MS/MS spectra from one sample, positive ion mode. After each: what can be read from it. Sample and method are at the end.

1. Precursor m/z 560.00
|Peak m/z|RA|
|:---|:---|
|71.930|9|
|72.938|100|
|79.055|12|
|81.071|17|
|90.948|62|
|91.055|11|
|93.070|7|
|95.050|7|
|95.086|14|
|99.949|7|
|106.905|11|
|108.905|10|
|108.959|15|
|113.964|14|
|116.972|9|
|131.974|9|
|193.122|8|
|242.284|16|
Low-mass fragments fit 95.086 C7H11+, 95.050 C6H7O+, 93.070 C7H9+, 91.055 C7H7+, 81.071 C6H9+, 79.055 C6H7+. Formula: undetermined. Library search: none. Eluted at 31.2 min.

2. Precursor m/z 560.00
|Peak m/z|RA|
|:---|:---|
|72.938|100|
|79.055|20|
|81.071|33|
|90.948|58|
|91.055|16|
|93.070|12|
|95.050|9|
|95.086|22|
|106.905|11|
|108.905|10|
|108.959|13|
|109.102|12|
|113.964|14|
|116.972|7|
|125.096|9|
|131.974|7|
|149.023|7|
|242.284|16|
Low-mass fragments fit 125.096 C8H13O+, 109.102 C8H13+, 95.086 C7H11+, 95.050 C6H7O+, 93.070 C7H9+, 91.055 C7H7+, 81.071 C6H9+, 79.055 C6H7+. Possible markers: 91.055 (benzyl or tropylium). Formula: undetermined. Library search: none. Eluted at 31.1 min.

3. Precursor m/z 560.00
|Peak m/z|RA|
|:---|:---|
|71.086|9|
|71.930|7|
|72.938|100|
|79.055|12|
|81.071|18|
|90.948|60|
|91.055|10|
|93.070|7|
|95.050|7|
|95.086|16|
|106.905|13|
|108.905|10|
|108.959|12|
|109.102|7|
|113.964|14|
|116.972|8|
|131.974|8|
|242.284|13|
Low-mass fragments fit 109.102 C8H13+, 95.086 C7H11+, 95.050 C6H7O+, 93.070 C7H9+, 91.055 C7H7+, 81.071 C6H9+, 79.055 C6H7+, 71.086 C5H11+. Formula: undetermined. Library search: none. Eluted at 31.0 min.

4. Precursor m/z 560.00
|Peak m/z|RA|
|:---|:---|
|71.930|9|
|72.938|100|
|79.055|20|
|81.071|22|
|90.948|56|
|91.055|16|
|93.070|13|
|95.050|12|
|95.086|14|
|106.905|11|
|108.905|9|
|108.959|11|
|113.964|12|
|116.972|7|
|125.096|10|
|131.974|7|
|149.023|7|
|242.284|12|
Low-mass fragments fit 125.096 C8H13O+, 95.086 C7H11+, 95.050 C6H7O+, 93.070 C7H9+, 91.055 C7H7+, 81.071 C6H9+, 79.055 C6H7+. Possible markers: 91.055 (benzyl or tropylium). Formula: undetermined. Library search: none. Eluted at 31.1 min.

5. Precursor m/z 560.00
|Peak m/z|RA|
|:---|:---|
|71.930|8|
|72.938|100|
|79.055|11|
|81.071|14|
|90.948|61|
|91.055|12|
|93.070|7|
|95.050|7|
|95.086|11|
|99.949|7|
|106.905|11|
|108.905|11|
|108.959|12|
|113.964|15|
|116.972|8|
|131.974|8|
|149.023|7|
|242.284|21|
Low-mass fragments fit 95.086 C7H11+, 95.050 C6H7O+, 93.070 C7H9+, 91.055 C7H7+, 81.071 C6H9+, 79.055 C6H7+. Formula: undetermined. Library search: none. Eluted at 31.3 min.

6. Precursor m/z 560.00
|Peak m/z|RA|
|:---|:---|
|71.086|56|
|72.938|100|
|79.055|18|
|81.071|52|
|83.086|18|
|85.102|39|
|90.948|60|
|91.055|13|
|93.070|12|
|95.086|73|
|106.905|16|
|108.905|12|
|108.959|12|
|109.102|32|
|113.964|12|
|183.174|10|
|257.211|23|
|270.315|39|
Reads as inorganic or metal-containing ion. A better scan would help confirm this. Eluted at 30.9 min.

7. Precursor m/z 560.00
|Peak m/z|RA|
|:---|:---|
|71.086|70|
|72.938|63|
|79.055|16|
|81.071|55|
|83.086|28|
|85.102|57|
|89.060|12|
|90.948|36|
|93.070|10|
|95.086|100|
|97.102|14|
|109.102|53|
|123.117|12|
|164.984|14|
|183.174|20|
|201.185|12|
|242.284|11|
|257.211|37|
Reads as inorganic or metal-containing ion. A better scan would help confirm this. Eluted at 30.9 min.

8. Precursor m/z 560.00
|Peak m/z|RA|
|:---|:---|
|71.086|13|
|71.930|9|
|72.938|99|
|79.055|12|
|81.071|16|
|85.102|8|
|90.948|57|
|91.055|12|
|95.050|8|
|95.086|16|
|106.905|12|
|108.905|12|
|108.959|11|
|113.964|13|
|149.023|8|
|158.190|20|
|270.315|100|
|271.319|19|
Reads as inorganic or metal-containing ion. A better scan would help confirm this. Eluted at 30.8 min.

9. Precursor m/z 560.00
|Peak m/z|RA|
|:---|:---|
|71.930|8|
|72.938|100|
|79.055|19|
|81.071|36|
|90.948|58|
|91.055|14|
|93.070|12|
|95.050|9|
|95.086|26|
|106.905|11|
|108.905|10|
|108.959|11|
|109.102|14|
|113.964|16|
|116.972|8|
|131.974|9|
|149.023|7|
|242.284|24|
Low-mass fragments fit 109.102 C8H13+, 95.086 C7H11+, 95.050 C6H7O+, 93.070 C7H9+, 91.055 C7H7+, 81.071 C6H9+, 79.055 C6H7+. Formula: undetermined. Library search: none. Eluted at 31.2 min.

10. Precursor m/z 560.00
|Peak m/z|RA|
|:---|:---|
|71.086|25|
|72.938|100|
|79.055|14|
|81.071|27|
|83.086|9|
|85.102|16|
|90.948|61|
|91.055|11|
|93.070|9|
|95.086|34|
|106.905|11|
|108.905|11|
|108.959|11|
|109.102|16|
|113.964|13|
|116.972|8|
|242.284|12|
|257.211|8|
Reads as inorganic or metal-containing ion. A better scan would help confirm this. Eluted at 31.0 min.

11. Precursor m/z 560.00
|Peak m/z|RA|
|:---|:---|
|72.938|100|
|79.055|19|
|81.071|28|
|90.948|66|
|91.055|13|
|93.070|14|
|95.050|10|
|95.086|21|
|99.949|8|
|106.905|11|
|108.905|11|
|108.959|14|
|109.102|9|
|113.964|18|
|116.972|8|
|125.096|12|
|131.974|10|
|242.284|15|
Low-mass fragments fit 125.096 C8H13O+, 109.102 C8H13+, 95.086 C7H11+, 95.050 C6H7O+, 93.070 C7H9+, 91.055 C7H7+, 81.071 C6H9+, 79.055 C6H7+. Formula: undetermined. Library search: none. Eluted at 31.1 min.

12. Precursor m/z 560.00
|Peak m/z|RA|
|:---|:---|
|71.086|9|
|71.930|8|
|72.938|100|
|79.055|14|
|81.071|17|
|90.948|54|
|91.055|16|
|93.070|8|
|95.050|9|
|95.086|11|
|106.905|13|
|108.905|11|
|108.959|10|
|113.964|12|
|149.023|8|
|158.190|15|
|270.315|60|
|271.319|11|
Reads as inorganic or metal-containing ion. A better scan would help confirm this. Eluted at 30.8 min.

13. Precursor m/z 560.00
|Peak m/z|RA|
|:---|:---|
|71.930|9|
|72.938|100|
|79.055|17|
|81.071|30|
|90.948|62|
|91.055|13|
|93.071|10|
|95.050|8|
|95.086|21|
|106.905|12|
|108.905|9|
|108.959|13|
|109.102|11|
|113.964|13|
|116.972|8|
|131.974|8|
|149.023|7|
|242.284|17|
Low-mass fragments fit 109.102 C8H13+, 95.086 C7H11+, 95.050 C6H7O+, 93.071 C7H9+, 91.055 C7H7+, 81.071 C6H9+, 79.055 C6H7+. Formula: undetermined. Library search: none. Eluted at 31.2 min.

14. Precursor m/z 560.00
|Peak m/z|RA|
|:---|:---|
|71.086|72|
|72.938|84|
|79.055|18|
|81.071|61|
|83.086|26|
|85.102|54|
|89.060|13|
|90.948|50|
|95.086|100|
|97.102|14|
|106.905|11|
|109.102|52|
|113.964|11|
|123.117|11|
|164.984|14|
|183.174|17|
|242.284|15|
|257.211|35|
Reads as inorganic or metal-containing ion. A better scan would help confirm this. Eluted at 31.0 min.

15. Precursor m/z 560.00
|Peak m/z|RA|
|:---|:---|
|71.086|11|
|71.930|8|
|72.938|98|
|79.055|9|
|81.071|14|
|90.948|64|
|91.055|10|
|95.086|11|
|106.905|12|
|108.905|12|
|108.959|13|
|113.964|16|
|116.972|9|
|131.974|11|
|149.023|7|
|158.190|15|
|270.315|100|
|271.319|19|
Reads as inorganic or metal-containing ion. A better scan would help confirm this. Eluted at 30.8 min.

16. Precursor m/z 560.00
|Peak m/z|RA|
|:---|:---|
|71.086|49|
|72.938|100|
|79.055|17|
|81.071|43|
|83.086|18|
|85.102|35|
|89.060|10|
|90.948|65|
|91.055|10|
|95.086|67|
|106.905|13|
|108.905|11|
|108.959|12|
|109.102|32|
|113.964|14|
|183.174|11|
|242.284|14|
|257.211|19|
Reads as inorganic or metal-containing ion. A better scan would help confirm this. Eluted at 31.0 min.

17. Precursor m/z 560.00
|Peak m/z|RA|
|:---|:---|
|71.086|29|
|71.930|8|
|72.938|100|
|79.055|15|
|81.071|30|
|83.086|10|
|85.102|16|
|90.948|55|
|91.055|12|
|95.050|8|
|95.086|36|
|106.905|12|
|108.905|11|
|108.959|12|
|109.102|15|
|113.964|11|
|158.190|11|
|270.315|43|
Reads as inorganic or metal-containing ion. A better scan would help confirm this. Eluted at 30.9 min.

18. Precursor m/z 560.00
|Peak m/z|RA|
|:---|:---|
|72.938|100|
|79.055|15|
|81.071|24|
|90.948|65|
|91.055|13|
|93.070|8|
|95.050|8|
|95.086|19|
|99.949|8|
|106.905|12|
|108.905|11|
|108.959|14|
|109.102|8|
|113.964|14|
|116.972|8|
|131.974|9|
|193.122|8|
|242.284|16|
Low-mass fragments fit 109.102 C8H13+, 95.086 C7H11+, 95.050 C6H7O+, 93.070 C7H9+, 91.055 C7H7+, 81.071 C6H9+, 79.055 C6H7+. Formula: undetermined. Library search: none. Eluted at 31.2 min.

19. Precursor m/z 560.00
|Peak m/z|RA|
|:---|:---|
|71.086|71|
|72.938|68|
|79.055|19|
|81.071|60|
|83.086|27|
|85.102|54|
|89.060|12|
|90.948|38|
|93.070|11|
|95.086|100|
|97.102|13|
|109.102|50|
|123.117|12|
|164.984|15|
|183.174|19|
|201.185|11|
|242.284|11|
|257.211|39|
Reads as inorganic or metal-containing ion. A better scan would help confirm this. Eluted at 30.9 min.

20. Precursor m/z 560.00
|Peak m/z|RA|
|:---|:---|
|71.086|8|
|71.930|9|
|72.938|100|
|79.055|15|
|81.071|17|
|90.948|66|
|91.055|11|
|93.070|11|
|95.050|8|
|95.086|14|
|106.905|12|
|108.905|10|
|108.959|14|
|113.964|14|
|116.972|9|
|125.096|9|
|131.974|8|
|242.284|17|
Low-mass fragments fit 125.096 C8H13O+, 95.086 C7H11+, 95.050 C6H7O+, 93.070 C7H9+, 91.055 C7H7+, 81.071 C6H9+, 79.055 C6H7+, 71.086 C5H11+. Formula: undetermined. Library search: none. Eluted at 31.1 min.

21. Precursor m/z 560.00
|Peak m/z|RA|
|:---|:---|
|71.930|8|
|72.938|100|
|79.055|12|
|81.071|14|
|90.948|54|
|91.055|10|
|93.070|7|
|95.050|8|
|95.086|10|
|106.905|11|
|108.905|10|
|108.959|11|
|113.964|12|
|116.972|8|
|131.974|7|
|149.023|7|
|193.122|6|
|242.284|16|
Low-mass fragments fit 95.086 C7H11+, 95.050 C6H7O+, 93.070 C7H9+, 91.055 C7H7+, 81.071 C6H9+, 79.055 C6H7+. Formula: undetermined. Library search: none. Eluted at 31.2 min.

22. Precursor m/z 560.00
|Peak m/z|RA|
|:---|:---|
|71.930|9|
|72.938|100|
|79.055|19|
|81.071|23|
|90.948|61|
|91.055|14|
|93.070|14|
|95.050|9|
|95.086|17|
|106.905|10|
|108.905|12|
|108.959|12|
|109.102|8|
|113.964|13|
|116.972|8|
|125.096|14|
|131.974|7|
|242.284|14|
Low-mass fragments fit 125.096 C8H13O+, 109.102 C8H13+, 95.086 C7H11+, 95.050 C6H7O+, 93.070 C7H9+, 91.055 C7H7+, 81.071 C6H9+, 79.055 C6H7+. Formula: undetermined. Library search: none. Eluted at 31.1 min.

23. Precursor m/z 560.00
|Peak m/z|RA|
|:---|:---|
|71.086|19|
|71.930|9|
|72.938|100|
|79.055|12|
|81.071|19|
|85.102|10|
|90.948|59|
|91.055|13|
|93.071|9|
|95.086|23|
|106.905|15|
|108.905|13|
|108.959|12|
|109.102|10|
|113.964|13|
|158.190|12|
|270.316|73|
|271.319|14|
Reads as inorganic or metal-containing ion. A better scan would help confirm this. Eluted at 30.8 min.

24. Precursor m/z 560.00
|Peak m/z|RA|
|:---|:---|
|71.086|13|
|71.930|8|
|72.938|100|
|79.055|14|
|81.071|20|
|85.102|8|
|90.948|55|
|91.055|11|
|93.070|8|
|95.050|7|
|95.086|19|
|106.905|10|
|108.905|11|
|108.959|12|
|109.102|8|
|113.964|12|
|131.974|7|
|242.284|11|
Reads as inorganic or metal-containing ion. A better scan would help confirm this. Eluted at 31.0 min.

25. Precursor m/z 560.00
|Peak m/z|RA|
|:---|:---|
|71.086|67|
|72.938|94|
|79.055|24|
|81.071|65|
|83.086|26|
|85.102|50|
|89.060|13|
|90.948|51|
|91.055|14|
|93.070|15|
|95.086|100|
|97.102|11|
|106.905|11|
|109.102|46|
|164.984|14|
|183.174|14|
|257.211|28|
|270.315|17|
Reads as inorganic or metal-containing ion. A better scan would help confirm this. Eluted at 30.9 min.

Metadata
Acquired on: Q Exactive
Material: sewage sludge
Data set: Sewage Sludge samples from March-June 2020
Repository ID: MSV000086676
